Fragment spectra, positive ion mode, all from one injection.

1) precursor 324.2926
83.085 16 C6H11+
115.076 15 C6H11O2+
125.098 16 C8H13O+
135.123 17
139.111 18 C9H15O+
163.152 30
177.166 15 C13H21+
199.171 17 C12H23O2+
247.246 60 C18H31+
248.251 14
265.255 100 C18H33O+
266.258 35
283.268 85 C18H35O2+
284.299 33
Interpretation: Ion formula probably C20H38NO2+. Observed at 628 s.

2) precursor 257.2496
83.050 4 C5H7O+
83.085 4 C6H11+
85.102 8 C6H13+
87.044 3 C4H7O2+
89.060 5
97.067 3
103.075 8 C5H11O2+
114.143 4
159.146 3
168.136 3
171.101 3
173.170 3
187.170 3 C11H23O2+
257.250 100 C16H33O2+ (precursor)
Interpretation: Ion formula probably C16H33O2+. Likely class: Fatty Acyls. Observed at 615 s.
Candidates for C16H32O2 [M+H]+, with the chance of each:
- Methyl pentadecanoate, CCCCCCCCCCCCCCC(=O)OC (0.25)
- Palmitic acid, CCCCCCCCCCCCCCCC(=O)O (0.04)
- Ethyl myristate, CCCCCCCCCCCCCC(=O)OCC (0.04)
- not listed (0.67)

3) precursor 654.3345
147.118 6 C11H15+
337.025 23
337.272 5
339.288 40 C21H39O3+
340.290 7
393.089 15 C15H23O8P2+
525.180 13 C25H35O8P2+
581.244 48 C29H43O8P2+
582.248 15
637.305 100 C33H51O8P2+
638.310 36
639.312 6
Interpretation: Ion formula probably C33H54NO8P2+. Observed at 614 s.

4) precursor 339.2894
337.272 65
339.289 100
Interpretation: Ion formula probably C21H39O3+. A better scan would help confirm this. Observed at 618 s.

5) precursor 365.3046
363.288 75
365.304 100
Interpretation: The ion is C21H42NaO3+. Another ion of the same compound would help confirm this. Observed at 623 s.

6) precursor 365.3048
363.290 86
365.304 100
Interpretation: Ion formula probably C21H42NaO3+. Observed at 624 s.

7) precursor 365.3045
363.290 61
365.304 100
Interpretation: Ion formula probably C23H41O3+. Observed at 626 s.

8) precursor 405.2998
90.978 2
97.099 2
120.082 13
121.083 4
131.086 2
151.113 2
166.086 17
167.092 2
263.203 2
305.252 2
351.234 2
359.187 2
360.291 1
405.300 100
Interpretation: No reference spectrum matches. No formula scored well. By mass alone: 120.082 C8H10N+. Often a marker: 120.082 (phenylalanine immonium); isomers are possible. Observed at 615 s.

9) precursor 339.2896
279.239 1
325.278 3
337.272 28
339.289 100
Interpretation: Ion formula probably C21H39O3+. A better scan would help confirm this. Observed at 615 s.

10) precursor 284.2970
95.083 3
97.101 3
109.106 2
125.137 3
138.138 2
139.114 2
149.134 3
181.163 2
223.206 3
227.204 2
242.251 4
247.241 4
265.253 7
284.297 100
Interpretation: Ion formula probably C18H38NO+. Observed at 625 s.

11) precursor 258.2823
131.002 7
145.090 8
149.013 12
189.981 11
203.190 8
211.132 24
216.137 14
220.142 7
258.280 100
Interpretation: Ion formula probably C16H36NO+. A better scan would help confirm this. Observed at 611 s.

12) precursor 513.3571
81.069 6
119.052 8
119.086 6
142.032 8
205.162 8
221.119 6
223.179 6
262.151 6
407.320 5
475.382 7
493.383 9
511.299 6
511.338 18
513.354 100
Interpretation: Ion formula probably C30H50NaO5+. A better scan would help confirm this. Observed at 627 s.

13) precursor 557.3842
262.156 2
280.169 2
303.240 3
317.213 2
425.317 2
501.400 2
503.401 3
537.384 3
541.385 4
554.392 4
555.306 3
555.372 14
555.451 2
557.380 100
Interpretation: Ion formula probably C32H54NaO6+. A better scan would help confirm this. Observed at 612 s.

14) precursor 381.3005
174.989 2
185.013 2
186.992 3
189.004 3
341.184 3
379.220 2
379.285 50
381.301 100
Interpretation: Ion formula probably C21H42NaO4+. A better scan would help confirm this. Observed at 626 s.

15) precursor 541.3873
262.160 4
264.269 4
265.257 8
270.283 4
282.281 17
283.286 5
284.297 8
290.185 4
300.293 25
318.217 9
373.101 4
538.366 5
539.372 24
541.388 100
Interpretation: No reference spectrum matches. Tentative formulas, best first: C29H53N2O7+ (88% of fragment height). If right, neutral C29H52N2O7, [M+H]+. Under C29H53N2O7+: main product ions: 300.293 C18H38NO2+, 284.297 C18H38NO+, 282.281 C18H36NO+, 270.283 C17H36NO+, 265.257 C18H33O+, 264.269 C18H34N+, 262.160 C19H20N+. Observed at 626 s.

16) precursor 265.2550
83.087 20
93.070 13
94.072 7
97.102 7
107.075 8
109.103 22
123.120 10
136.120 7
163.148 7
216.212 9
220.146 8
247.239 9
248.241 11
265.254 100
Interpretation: Ion formula probably C18H33O+. Observed at 625 s.

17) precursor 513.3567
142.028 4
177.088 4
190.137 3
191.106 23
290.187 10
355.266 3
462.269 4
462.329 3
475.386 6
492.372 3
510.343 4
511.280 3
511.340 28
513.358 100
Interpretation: Ion formula probably C30H50NaO5+. A better scan would help confirm this. Observed at 612 s.

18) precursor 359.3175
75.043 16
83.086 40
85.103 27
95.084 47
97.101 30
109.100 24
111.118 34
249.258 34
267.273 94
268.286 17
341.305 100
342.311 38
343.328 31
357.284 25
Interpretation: The ion is C21H43O4+. A better scan would help confirm this. Observed at 627 s.

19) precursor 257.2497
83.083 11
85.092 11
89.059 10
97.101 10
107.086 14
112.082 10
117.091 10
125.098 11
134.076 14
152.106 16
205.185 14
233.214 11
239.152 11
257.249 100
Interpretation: The ion is C16H33O2+. A better scan would help confirm this. Observed at 614 s.

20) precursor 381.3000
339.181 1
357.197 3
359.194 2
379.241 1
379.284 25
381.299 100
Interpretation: The ion is C21H42NaO4+. Another ion of the same compound would help confirm this. Observed at 627 s.

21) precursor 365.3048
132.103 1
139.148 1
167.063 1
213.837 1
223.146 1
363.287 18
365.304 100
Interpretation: The ion is C21H42NaO3+. Another ion of the same compound would help confirm this. Observed at 622 s.

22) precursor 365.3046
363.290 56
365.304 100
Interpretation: The ion is C21H42NaO3+. Another ion of the same compound would help confirm this. Observed at 627 s.

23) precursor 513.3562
109.107 3
142.027 3
163.073 3 C8H12NaO2+
177.125 3 C10H18NaO+
189.121 3
233.120 3 C14H17O3+
239.241 3 C16H31O+
260.138 3
290.190 4
318.220 3
495.343 3 C30H48NaO4+
510.393 4
511.338 11
513.357 100 C30H50NaO5+ (precursor)
Interpretation: Ion formula probably C30H50NaO5+. A better scan would help confirm this. Observed at 626 s.
Candidates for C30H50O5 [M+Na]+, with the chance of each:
- Cycloastragenol, CC(C)(O)C1CCC(C)(C2C(O)CC3(C)C4CC(O)C5C(C)(C)C(O)CCC56CC46CCC23C)O1 (0.19)
- Armatinol b, C=C(CCC(C)C1CCC2C3CC(O)C4(O)CC(O)CCC4(COC(C)=O)C3CCC12C)C(C)C (0.07)
- not listed (0.74)

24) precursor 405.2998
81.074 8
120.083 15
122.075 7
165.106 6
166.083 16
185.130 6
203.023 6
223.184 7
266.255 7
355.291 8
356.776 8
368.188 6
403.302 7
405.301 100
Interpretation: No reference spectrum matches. No formula scored well. Observed at 611 s.

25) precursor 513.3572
119.086 3 C9H11+
142.028 5
189.125 3 C11H18NaO+
191.109 14 C12H15O2+
192.112 3
245.151 4 C14H22NaO2+
262.153 5
290.187 11
393.318 3
497.357 3
510.398 3
511.267 3
511.340 27
513.356 100 C30H50NaO5+ (precursor)
Interpretation: Ion formula probably C30H50NaO5+. A better scan would help confirm this. Observed at 614 s.

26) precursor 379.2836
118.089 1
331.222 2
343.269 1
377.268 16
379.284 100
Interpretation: Ion formula probably C21H40NaO4+. Another ion of the same compound would help confirm this. Observed at 617 s.

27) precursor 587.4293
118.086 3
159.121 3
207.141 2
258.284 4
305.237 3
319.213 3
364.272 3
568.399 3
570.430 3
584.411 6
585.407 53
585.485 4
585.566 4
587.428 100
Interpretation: Ion formula probably C34H60NaO6+. A better scan would help confirm this. Observed at 626 s.

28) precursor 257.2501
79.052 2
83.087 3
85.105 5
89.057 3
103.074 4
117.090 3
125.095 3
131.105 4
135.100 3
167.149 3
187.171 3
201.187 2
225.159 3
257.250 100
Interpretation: Ion formula probably C16H33O2+. Observed at 616 s.

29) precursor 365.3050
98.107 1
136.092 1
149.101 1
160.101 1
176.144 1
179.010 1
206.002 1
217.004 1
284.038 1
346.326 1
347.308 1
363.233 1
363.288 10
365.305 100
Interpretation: Ion formula probably C21H42NaO3+. A better scan would help confirm this. Observed at 619 s.

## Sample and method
Organism: Mus musculus
Mass spectrometer: maXis
Preparation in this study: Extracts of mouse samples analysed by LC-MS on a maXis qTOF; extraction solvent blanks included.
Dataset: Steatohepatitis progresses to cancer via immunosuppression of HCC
Keywords: HCC, NAFLD, NASH
